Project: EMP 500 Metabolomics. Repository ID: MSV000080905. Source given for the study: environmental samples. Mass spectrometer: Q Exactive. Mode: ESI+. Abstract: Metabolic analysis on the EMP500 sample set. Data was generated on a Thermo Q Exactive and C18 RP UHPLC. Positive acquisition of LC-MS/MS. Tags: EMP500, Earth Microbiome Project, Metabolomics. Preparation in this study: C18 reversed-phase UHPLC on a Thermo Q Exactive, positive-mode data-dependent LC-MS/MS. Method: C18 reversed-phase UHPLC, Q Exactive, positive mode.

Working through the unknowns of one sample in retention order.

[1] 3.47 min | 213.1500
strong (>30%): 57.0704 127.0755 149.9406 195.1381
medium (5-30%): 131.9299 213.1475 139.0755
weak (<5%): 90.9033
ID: Main product ions: 195.1381 C12H19O2+, 127.0755 C7H11O2+, 57.0704 C4H9+. C12H21O3+; most likely C12H20O3 as [M+H]+. No structure assigned. Confidence 0.89.

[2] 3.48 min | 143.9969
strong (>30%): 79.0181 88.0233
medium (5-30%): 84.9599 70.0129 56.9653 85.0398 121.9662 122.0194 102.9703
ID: Fragments with one fitting formula: 79.0181 C5H3O+.

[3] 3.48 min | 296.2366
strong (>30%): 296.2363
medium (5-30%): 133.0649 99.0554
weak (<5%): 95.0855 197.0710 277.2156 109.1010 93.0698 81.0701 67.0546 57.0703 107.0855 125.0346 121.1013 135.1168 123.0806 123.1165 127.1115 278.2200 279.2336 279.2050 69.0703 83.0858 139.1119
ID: Fragments with one fitting formula: 109.1010 C8H13+, 95.0855 C7H11+, 93.0698 C7H9+.

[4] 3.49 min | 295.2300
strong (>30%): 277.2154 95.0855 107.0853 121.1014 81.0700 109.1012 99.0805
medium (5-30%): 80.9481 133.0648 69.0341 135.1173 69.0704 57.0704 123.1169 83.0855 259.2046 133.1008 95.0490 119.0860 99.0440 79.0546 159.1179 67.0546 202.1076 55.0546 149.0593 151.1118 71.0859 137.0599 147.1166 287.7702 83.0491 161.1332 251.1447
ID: Fragments with one fitting formula: 95.0855 C7H11+, 81.0700 C6H9+, 69.0341 C4H5O+.

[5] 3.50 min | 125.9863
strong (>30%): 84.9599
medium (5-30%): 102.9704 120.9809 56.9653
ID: Reads as calcium adduct ion (CaC3H4NO2+). Confidence 0.65.

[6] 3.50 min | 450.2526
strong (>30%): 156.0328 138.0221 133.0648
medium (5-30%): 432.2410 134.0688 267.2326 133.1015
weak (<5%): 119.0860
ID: Precursor loses H2O to 432.2410. Fragments with one fitting formula: 133.1015 C10H13+.

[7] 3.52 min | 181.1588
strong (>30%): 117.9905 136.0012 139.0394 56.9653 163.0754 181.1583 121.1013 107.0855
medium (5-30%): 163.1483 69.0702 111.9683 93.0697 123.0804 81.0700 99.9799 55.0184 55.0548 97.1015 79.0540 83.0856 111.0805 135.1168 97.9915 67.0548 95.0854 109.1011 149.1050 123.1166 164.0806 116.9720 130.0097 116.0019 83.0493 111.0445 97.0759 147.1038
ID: Precursor loses H2O to 163.1483. Composition C12H21O+; not identified further. Much of the strong signal is not assigned to this ion.

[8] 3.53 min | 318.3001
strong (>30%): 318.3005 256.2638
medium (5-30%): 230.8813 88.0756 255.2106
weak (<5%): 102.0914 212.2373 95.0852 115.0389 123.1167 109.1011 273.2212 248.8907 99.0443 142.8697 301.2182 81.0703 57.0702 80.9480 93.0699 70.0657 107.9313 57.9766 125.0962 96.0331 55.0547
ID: Fragments: 256.2638 C16H34NO+, 212.2373 C14H30N+, 102.0914 C5H12NO+, 88.0756 C4H10NO+. Best ion formula, uncertain: C18H40NO3+. Confidence 0.86.

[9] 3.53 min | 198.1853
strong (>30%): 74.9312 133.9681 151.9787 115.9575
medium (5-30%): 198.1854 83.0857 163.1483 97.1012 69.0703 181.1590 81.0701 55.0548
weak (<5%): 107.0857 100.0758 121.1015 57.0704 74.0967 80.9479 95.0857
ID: Precursor loses H2O + NH3 to 163.1483. Fragment formulas: 163.1483 C12H19+, 83.0857 C6H11+. Composition C12H24NO+; not identified further. Much of the strong signal is not assigned to this ion.

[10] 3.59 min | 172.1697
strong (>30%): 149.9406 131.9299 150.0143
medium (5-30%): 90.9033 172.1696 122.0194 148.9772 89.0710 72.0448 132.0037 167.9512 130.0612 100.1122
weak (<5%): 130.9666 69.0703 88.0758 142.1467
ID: Main product ions: 100.1122 C6H14N+, 72.0448 C3H6NO+, 69.0703 C5H9+. Composition C10H22NO+; not identified further. Much of the strong signal is not assigned to this ion.

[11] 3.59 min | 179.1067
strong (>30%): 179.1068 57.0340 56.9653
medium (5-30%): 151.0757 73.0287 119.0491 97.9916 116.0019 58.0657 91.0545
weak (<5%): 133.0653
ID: Precursor loses C2H4 to 151.0757. Peaks explained: 151.0757 C9H11O2+, 57.0340 C3H5O+. C11H15O2+; most likely C11H14O2 as [M+H]+. No structure assigned. Confidence 0.86.
Candidates for C11H14O2 [M+H]+, with the chance of each: 1-(4-ethoxyphenyl)propan-1-one, CCOc1ccc(C(=O)CC)cc1 (10%); something else (90%)

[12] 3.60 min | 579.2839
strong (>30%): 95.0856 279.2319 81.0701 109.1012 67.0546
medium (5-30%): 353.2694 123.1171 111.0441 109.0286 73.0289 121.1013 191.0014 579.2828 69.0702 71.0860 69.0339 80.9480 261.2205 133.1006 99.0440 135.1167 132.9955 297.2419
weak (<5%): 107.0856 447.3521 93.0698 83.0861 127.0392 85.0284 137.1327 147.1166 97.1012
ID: Best ion formula, uncertain: C34H40N2NaO5+. Another ion of the same compound would help confirm this. Confidence 0.56.

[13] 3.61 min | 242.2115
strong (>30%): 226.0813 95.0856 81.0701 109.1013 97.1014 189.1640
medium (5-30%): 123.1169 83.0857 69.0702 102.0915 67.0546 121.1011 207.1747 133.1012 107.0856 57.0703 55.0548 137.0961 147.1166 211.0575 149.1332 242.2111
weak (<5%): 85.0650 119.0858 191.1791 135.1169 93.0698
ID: Precursor loses H2O + NH3 to 207.1747. Fragments: 109.1013 C8H13+, 95.0856 C7H11+, 81.0701 C6H9+. Composition C14H28NO2+; not identified further. Confidence 0.99.

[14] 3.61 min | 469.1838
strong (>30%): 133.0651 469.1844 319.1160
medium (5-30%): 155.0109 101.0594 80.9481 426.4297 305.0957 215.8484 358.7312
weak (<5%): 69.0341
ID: Peaks explained: 319.1160 C15H20NaO6+, 133.0651 C9H9O+, 101.0594 C5H9O2+, 69.0341 C4H5O+. Best ion formula, uncertain: C24H30NaO8+. Confidence 0.66.

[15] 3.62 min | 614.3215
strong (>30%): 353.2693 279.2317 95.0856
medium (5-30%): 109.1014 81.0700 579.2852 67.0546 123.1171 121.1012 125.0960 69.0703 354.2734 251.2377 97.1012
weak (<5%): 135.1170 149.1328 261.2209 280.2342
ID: Precursor loses H2O + NH3 to 579.2852. Peaks explained: 353.2693 C21H37O4+, 279.2317 C18H31O2+, 109.1014 C8H13+, 95.0856 C7H11+. C27H52NO12S+; most likely C27H48O12S as [M+NH4]+. No structure assigned. Confidence 0.77.

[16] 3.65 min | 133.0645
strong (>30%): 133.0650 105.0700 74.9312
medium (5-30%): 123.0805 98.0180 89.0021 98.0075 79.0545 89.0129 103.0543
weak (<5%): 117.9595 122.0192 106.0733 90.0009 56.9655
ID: Precursor loses CO to 105.0700. Composition C9H9O+; not identified further. This scan alone may not settle the call.
